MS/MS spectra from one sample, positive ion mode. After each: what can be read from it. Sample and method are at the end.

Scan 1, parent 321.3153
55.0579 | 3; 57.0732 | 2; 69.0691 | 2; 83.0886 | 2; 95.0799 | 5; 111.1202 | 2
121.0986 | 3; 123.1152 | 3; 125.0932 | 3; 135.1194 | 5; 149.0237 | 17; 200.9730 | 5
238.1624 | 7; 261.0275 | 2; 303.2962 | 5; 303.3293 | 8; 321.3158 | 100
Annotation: Composition C22H41O+; not identified further. This scan alone may not settle the call. It comes off at 269 s.

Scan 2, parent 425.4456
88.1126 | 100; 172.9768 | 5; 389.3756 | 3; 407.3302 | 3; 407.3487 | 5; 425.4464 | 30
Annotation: Low-mass fragments fit 88.1126 C5H14N+. Formula candidates: C27H57N2O+ 0.21. It comes off at 270 s.

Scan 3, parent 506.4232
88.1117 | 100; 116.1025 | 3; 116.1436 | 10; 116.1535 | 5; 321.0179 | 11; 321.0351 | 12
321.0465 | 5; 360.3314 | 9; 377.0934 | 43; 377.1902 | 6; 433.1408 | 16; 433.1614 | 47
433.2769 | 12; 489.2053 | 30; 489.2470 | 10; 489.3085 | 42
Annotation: Low-mass fragments fit 116.1436 C7H18N+, 88.1117 C5H14N+. It comes off at 270 s.

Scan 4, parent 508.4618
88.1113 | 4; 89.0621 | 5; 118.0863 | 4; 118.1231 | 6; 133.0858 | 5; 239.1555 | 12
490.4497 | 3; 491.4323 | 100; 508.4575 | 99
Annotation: [M+NH4]+ of C28H58O6; a weak lead is 2-[2-[2-[2-(2-octadecoxyethoxy)ethoxy]ethoxy]ethoxy]ethanol, CCCCCCCCCCCCCCCCCCOCCOCCOCCOCCOCCO or something close to it. (p = 0.53). It comes off at 270 s.
Structure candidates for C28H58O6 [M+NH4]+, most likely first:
2-[2-[2-[2-(2-octadecoxyethoxy)ethoxy]ethoxy]ethoxy]ethanol, CCCCCCCCCCCCCCCCCCOCCOCCOCCOCCOCCO 0.53
CC(C)CCCCCCCCCCCCCCCOCCOCCOCCOCCOCCO 0.03
other 0.44
Peaks:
508.4575 C28H62NO6+ (precursor)
491.4323 C28H59O6+

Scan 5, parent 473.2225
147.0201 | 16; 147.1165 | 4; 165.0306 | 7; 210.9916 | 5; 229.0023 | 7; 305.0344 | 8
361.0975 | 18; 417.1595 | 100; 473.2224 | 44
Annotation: Precursor loses C4H8 to 417.1595. Formula candidates: C23H39O6P2+ 0.25. It comes off at 273 s.

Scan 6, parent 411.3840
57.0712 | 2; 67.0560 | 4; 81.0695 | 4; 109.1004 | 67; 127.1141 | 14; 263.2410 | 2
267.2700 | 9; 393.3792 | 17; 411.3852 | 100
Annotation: Composition C26H51O3+; not identified further. Class: Fatty Acyls. This scan alone may not settle the call. (p = 0.97). It comes off at 274 s.
Peaks:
411.3852 C26H51O3+ (precursor)
267.2700 C18H35O+
109.1004 C8H13+
81.0695 C6H9+

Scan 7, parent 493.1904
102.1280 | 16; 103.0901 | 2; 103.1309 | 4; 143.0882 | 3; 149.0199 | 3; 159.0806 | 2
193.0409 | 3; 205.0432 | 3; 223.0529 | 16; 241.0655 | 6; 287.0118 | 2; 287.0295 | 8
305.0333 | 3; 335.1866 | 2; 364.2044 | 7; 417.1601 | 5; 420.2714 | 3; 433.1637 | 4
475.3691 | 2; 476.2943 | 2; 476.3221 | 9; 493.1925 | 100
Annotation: Low-mass fragments fit 102.1280 C6H16N+. It comes off at 275 s.

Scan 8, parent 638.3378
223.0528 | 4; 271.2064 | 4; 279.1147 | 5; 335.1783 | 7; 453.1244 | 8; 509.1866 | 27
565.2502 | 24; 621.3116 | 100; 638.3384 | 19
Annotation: Best ion formula, uncertain: C33H54NO7P2+. (p = 0.59). It comes off at 275 s.
Structure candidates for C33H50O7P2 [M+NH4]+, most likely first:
CC(C)(C)c1ccc(OP2OCC3(CO2)COP(=O)(Oc2ccc(C(C)(C)C)cc2C(C)(C)C)OC3)c(C(C)(C)C)c1 0.39
other 0.61
Peaks:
638.3384 C33H54NO7P2+ (precursor)
621.3116 C33H51O7P2+
565.2502 C29H43O7P2+
509.1866 C25H35O7P2+
453.1244 C21H27O7P2+
279.1147 C15H20O3P+

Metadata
Organism: Homo sapiens
Clinical group: diabetic
Material: plasma
Method: reversed-phase LC-MS positive mode QTOF
Neuropathy: absent
Dataset: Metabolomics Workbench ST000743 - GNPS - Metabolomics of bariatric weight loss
Keywords: Metabolomics Workbench, ST000743, MS analysis
MassIVE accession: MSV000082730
